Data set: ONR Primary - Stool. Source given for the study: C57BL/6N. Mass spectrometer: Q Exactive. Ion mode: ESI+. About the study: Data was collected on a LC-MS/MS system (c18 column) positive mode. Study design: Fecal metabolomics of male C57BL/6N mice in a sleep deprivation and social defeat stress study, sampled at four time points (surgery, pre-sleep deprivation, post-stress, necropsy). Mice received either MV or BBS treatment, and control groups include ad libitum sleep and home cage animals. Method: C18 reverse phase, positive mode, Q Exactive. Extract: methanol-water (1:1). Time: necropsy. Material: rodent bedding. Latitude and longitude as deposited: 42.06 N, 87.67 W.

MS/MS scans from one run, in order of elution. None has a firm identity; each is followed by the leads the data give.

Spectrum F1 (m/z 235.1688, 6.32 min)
[235.1691,100.0] precursor; [179.1064,25.1] C11H15O2+ (*c1cc(C=O)cc(C(C)(C)C)c1O); [57.0703,15.8] C4H9+ (*C(C)(C)C); [189.0440,2.8]; [123.0441,2.7] C7H7O2+
[213.0776,1.1]; [231.0902,1.1]; [171.0330,1.0]
Best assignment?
[M+H]+ of C15H22O2, probably 3,5-Ditert-butyl-4-hydroxybenzaldehyde, CC(C)(C)c1cc(C=O)cc(C(C)(C)C)c1O. Estimated probability 0.87.
Ranked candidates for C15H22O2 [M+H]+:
- 3,5-Ditert-butyl-4-hydroxybenzaldehyde, CC(C)(C)c1cc(C=O)cc(C(C)(C)C)c1O (0.87)
- 3,5-Di-tert-butylsalicylaldehyde, CC(C)(C)c1cc(C=O)c(O)c(C(C)(C)C)c1 (0.06)
- other (0.07)

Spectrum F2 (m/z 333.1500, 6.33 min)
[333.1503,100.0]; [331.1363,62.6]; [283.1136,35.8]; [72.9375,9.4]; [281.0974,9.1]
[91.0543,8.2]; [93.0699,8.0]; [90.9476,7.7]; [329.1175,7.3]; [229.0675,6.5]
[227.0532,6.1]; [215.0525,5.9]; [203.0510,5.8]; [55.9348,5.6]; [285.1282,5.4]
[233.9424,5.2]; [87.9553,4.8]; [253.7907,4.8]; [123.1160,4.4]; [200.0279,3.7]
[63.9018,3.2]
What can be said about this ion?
Fragments with one fitting formula: 93.0699 C7H9+, 91.0543 C7H7+.

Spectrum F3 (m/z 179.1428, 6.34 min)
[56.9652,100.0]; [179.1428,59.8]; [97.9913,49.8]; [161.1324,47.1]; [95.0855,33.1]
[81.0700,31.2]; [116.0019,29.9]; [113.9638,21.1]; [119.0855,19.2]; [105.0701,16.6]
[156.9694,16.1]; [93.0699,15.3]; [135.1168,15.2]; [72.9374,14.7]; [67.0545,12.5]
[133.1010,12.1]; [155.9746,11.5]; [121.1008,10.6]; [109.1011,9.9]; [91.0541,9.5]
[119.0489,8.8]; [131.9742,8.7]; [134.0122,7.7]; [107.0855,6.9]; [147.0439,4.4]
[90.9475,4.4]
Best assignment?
Likely formula C12H18O ([M+H]+, ion C12H19O+).

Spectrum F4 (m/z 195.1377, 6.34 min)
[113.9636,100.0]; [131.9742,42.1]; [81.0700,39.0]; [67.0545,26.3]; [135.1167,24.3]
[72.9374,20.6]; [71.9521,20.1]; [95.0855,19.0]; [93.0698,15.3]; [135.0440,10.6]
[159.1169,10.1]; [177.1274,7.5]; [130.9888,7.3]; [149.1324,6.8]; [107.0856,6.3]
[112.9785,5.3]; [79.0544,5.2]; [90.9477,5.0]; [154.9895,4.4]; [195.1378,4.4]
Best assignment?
Likely formula C12H18O2 ([M+H]+, ion C12H19O2+). Much of the strong signal is not assigned to this ion.

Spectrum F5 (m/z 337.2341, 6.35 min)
[337.2342,100.0] precursor; [81.0700,23.9] C6H9+; [95.0853,17.1] C7H11+; [69.0702,16.9] C5H9+; [67.0544,10.5] C5H7+
[97.1009,8.6] C7H13+; [191.0014,7.4]; [83.0856,7.2] C6H11+; [109.1013,6.7] C8H13+; [57.0338,5.4] C3H5O+
[176.9854,5.0]; [226.8409,4.6]; [125.1425,4.2]; [95.9535,3.8]; [57.0703,3.6] C4H9+
Which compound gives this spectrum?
Best ion formula, uncertain: C18H34NaO4+. Estimated probability 0.53.

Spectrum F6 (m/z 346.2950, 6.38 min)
[282.2787,100.0] C18H36NO+; [60.0448,88.9] C2H6NO+; [265.2516,41.7] C18H33O+; [310.2729,38.3] C19H36NO2+; [81.0699,28.2] C6H9+
[292.2626,26.9] C19H34NO+; [95.0854,23.5] C7H11+; [93.0698,23.0] C7H9+; [328.2839,22.5] C19H38NO3+; [300.2895,20.8] C18H38NO2+
[135.1164,19.6] C10H15+; [86.0599,17.8] C4H8NO+; [67.0545,17.7] C5H7+; [109.1011,17.4] C8H13+; [57.0702,16.9] C4H9+
[264.2684,16.5] C18H34N+; [69.0701,10.9] C5H9+; [83.0856,10.4] C6H11+; [107.0856,10.3] C8H11+; [121.1012,9.7] C9H13+
[79.0544,9.2] C6H7+; [88.0395,7.2] C3H6NO2+; [270.2781,6.5] C17H36NO+; [83.0489,6.3] C5H7O+; [97.1007,6.2] C7H13+
[254.2844,5.8] C17H36N+; [283.2827,5.7]; [123.1174,5.6] C9H15+; [85.1010,5.6] C6H13+; [149.1327,5.4] C11H17+
Best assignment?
Tentatively N-[(2S,3S,4R)-1,3,4-trihydroxyoctadecan-2-yl]formamide, CCCCCCCCCCCCCCC(O)C(O)C(CO)NC=O or a related isomer (C19H39NO4, [M+H]+). Estimated probability 0.51.
Ranked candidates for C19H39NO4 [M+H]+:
- N-[(2S,3S,4R)-1,3,4-trihydroxyoctadecan-2-yl]formamide, CCCCCCCCCCCCCCC(O)C(O)C(CO)NC=O (0.11)
- other (0.89)

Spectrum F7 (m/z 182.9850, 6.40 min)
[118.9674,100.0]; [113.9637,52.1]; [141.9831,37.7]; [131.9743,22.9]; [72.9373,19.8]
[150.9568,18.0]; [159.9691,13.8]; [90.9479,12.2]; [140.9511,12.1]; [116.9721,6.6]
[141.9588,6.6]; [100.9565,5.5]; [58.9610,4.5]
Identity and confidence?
Reads as inorganic or metal-containing ion. Estimated probability 0.80.

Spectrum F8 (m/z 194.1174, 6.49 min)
[194.1173,100.0] precursor; [135.0439,69.4] C8H7O2+; [58.0655,20.3] C3H8N+; [71.9521,18.2]; [111.9683,15.2]
[130.9888,10.0]; [129.9788,8.3]; [112.9783,7.0]; [148.9769,5.3]; [81.0699,4.7] C6H9+
[93.0696,3.8] C7H9+; [107.0489,3.4] C7H7O+; [112.9667,3.1]
Which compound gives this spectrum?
Likely formula C11H16NO2 ([M]+, ion C11H16NO2+). Estimated probability 0.80.
Ranked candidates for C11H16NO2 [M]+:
- (4-carboxyphenyl)methyl-trimethylazanium, C[N+](C)(C)Cc1ccc(C(=O)O)cc1 (0.48)
- (3-carboxyphenyl)methyl-trimethylazanium, C[N+](C)(C)Cc1cccc(C(=O)O)c1 (0.03)
- other (0.49)

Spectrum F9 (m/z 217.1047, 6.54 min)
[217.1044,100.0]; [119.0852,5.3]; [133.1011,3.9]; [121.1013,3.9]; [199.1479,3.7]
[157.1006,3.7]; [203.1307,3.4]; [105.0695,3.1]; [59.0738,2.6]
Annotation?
Reads as inorganic or metal-containing ion. A better scan would help confirm this. Estimated probability 0.78.

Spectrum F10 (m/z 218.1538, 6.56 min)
[218.1537,100.0] precursor; [189.1639,31.3]; [57.0703,22.9] C4H9+; [119.0854,17.8] C9H11+; [105.0696,14.9] C8H9+
[133.1008,14.7] C10H13+; [95.0855,13.9] C7H11+; [161.1322,8.6] C12H17+; [190.1669,8.5]; [93.0698,6.5] C7H9+
[107.0852,6.4] C8H11+; [81.0698,6.3] C6H9+; [131.0850,6.2] C10H11+; [109.1010,6.1] C8H13+; [199.1482,5.6]
[157.1005,5.1] C12H13+; [163.1111,4.8] C11H15O+; [147.1171,4.5] C11H15+; [121.0657,4.1] C8H9O+; [171.1142,3.9]
[128.9929,3.9]; [121.1007,3.7] C9H13+; [91.0544,3.6] C7H7+; [177.1132,3.5]; [80.9034,3.4]
[53.0389,3.0] C4H5+
Best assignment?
The ion is C14H20NO+. Estimated probability 0.93.

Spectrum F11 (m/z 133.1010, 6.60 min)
[133.1010,100.0] precursor; [105.0699,98.6] C8H9+; [91.0542,79.0] C7H7+; [89.0019,37.7]; [92.9002,8.4]
[98.0077,7.6]; [55.0549,6.2] C4H7+; [106.0733,6.0]; [90.0011,4.4]; [74.9379,4.2]
[98.8759,4.1]; [63.0013,4.1]; [59.9653,4.0]
Best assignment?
Likely formula C10H14O ([M+H-H2O]+, ion C10H13+). A better scan would help confirm this. Estimated probability 0.89.
Ranked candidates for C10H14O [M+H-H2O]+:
- 4-tert-Butylphenol, CC(C)(C)c1ccc(O)cc1 (0.12)
- p-Cymen-8-ol, Cc1ccc(C(C)(C)O)cc1 (0.04)
- Cuminyl alcohol, CC(C)c1ccc(CO)cc1 (0.03)
- other (0.81)

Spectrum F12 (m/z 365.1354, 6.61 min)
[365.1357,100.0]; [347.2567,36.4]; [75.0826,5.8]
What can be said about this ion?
Best ion formula, uncertain: C20H22NaO5+. A better scan would help confirm this.

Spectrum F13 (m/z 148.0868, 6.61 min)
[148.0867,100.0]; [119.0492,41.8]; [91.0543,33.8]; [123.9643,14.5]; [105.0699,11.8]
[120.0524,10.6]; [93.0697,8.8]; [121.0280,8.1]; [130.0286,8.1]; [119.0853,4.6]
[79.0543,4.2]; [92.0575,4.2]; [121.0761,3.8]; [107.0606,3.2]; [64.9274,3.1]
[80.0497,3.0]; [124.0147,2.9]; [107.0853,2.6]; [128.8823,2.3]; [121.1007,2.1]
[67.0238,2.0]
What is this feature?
Likely formula C8H9N3 ([M+H]+, ion C8H10N3+).

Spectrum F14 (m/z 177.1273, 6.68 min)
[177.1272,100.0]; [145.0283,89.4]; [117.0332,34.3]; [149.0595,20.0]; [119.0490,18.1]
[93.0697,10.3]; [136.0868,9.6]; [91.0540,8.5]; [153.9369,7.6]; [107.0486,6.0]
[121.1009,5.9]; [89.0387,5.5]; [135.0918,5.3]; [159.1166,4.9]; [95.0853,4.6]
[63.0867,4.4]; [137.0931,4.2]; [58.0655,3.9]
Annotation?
The ion is C12H17O+.

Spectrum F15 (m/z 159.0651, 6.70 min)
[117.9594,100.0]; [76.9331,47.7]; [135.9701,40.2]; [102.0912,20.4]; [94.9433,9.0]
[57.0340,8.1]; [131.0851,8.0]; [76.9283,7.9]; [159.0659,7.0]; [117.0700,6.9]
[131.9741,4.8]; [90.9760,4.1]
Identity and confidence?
Reads as inorganic or metal-containing ion. A better scan would help confirm this. Estimated probability 0.78.

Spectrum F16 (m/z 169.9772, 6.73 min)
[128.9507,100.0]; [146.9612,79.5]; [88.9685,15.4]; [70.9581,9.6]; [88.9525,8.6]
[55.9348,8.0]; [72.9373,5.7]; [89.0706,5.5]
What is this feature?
Reads as inorganic or metal-containing ion. Estimated probability 0.80.
